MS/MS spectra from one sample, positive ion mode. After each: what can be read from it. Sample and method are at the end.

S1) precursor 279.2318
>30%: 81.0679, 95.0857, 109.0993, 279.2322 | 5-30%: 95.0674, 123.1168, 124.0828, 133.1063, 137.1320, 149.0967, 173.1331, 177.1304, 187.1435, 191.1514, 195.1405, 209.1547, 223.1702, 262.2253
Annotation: Composition C18H31O2+; not identified further. RT = 5.7 min

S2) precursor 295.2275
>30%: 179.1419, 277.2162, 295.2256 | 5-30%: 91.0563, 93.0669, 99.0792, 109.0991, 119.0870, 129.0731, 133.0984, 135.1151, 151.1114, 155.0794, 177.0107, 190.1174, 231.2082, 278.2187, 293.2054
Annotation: Composition C18H31O3+; not identified further. RT = 5.9 min

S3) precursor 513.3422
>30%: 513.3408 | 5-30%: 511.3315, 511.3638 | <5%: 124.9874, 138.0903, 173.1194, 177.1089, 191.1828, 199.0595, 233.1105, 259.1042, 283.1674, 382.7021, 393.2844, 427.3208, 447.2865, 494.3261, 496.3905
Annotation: Not annotated. RT = 5.9 min

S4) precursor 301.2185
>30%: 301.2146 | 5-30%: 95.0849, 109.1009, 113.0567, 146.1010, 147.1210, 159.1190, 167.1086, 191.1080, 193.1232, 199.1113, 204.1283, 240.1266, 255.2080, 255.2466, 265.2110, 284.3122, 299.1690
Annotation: By mass alone: 109.1009 C8H13+, 95.0849 C7H11+. RT = 5.7 min

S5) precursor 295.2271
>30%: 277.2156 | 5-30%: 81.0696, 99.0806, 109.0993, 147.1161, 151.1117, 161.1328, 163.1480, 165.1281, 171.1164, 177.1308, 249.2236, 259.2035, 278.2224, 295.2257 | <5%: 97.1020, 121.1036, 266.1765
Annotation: Ion C18H31O3+, likely [M+H]+ of C18H30O3; structure open. RT = 5.9 min.
Annotated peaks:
81.0696 C6H9+
97.1020 C7H13+
99.0806 C6H11O+
147.1161 C11H15+
151.1117 C10H15O+
161.1328 C12H17+
163.1480 C12H19+
165.1281 C11H17O+
277.2156 C18H29O2+
278.2224 C18H30O2+•
295.2257 precursor

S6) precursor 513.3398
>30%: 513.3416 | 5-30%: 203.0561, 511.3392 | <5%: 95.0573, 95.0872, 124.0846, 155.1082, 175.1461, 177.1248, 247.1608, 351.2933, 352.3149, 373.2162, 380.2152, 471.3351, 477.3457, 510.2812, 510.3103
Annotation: Best ion formula, uncertain: C26H50NaO8+. RT = 5.9 min

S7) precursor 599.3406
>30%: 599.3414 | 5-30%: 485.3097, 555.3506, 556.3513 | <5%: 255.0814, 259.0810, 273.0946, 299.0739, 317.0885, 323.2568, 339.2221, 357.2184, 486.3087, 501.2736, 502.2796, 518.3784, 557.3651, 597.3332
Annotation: Neutral losses: CO2 to 555.3506. RT = 5.8 min

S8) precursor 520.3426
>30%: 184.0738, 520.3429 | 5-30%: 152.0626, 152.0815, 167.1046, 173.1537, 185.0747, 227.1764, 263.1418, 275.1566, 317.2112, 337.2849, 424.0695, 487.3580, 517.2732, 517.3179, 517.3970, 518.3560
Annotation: By mass alone: 173.1537 C10H21O2+, 152.0815 C7H10N3O+. RT = 5.7 min

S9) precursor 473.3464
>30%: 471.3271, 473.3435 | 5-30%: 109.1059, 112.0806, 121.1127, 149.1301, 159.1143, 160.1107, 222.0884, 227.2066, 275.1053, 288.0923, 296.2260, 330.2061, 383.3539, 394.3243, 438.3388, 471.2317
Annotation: Unassigned. RT = 6.0 min

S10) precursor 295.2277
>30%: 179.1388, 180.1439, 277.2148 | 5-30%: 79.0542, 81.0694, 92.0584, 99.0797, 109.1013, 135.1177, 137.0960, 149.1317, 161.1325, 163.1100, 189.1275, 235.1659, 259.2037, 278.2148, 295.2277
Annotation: Composition C18H31O3+; not identified further. RT = 5.9 min

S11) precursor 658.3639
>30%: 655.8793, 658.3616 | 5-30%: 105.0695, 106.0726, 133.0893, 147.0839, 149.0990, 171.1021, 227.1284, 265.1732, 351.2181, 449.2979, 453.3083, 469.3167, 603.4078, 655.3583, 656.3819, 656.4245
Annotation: By mass alone: 171.1021 C9H15O3+, 105.0695 C8H9+. RT = 6.0 min

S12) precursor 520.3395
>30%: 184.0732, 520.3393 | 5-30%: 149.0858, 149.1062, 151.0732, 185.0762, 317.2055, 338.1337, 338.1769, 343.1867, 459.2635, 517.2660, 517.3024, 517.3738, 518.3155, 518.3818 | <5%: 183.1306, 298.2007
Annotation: A weak lead: LPC 18:2, C26H50NO7P, [M+H]+. RT = 5.7 min.
Annotated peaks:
184.0732 C5H15NO4P+
298.2007 C16H28NO4+
343.1867 C14H32O7P+
520.3393 precursor

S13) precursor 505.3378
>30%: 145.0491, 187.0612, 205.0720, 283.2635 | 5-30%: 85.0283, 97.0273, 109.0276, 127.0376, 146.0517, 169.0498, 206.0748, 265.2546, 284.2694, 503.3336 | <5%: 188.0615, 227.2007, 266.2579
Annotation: Best ion formula, uncertain: C26H49O9+. This scan alone may not settle the call. RT = 5.7 min.
Annotated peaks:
85.0283 C4H5O2+
97.0273 C5H5O2+
109.0276 C6H5O2+
145.0491 C6H9O4+
169.0498 C8H9O4+
283.2635 C18H35O2+

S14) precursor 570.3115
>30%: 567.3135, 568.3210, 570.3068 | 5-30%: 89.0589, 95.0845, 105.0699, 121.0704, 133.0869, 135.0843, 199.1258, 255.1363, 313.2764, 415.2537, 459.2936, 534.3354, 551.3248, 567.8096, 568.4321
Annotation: Neutral losses: HCl to 534.3354. By mass alone: 105.0699 C8H9+, 89.0589 C4H9O2+. Possible markers: 89.0589 (polyethylene glycol unit). RT = 6.0 min

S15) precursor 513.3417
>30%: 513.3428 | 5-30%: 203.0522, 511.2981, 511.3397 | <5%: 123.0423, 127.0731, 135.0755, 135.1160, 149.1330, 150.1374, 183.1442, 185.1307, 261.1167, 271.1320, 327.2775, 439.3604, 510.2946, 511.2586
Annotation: By mass alone: 149.1330 C11H17+, 135.1160 C10H15+. RT = 5.9 min

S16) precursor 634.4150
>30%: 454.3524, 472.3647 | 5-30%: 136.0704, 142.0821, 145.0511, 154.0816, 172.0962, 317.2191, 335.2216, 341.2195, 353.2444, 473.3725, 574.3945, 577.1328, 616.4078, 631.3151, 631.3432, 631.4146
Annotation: Neutral losses: C2H4O2 to 574.3945, C6H12O6 to 454.3524. RT = 5.9 min

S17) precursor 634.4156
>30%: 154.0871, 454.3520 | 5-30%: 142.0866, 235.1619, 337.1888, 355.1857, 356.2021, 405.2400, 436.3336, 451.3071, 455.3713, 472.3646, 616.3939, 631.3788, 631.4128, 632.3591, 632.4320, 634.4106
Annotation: Neutral losses: C6H12O6 to 454.3520. By mass alone: 142.0866 C7H12NO2+. RT = 5.8 min

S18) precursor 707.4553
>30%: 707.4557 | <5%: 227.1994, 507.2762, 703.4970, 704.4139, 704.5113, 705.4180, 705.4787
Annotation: Best ion formula, uncertain: C34H68NaO13+. This scan alone may not settle the call. RT = 6.1 min

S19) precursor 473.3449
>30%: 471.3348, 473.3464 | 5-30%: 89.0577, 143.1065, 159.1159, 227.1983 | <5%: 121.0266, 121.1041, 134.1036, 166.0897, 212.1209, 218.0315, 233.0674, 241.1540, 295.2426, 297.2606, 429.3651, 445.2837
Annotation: By mass alone: 159.1159 C12H15+, 143.1065 C8H15O2+. RT = 6.0 min

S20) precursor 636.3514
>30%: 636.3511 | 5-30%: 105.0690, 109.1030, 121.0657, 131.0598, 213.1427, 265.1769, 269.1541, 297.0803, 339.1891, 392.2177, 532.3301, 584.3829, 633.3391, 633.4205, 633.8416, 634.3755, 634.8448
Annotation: By mass alone: 131.0598 C8H7N2+, 105.0690 C8H9+. RT = 6.0 min

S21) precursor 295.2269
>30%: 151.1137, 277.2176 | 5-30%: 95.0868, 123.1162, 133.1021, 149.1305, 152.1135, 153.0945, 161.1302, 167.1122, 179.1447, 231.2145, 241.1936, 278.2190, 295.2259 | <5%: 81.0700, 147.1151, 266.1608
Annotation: Composition C18H31O3+; not identified further. RT = 5.9 min

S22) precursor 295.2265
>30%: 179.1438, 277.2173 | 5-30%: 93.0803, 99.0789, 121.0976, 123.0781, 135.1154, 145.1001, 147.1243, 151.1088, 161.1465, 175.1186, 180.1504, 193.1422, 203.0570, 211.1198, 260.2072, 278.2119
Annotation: Composition C18H31O3+; not identified further. RT = 5.9 min

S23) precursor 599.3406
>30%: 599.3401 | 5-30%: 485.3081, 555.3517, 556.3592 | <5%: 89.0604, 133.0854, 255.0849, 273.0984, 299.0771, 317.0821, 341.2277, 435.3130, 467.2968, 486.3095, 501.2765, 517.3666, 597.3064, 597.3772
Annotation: Neutral losses: CO2 to 555.3517. By mass alone: 89.0604 C4H9O2+. Possible markers: 89.0604 (polyethylene glycol unit). RT = 5.8 min

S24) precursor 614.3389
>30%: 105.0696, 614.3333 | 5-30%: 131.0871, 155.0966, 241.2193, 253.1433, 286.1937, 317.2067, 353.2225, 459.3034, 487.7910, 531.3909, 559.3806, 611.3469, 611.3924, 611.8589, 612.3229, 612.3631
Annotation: By mass alone: 105.0696 C8H9+. RT = 6.0 min

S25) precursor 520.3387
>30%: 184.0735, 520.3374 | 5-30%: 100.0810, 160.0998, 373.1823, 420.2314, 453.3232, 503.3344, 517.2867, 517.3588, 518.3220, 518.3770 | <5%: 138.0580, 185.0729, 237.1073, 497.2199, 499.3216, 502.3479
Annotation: A weak lead: LPC 18:2, C26H50NO7P, [M+H]+. RT = 5.6 min.
Annotated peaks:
184.0735 C5H15NO4P+
520.3374 precursor
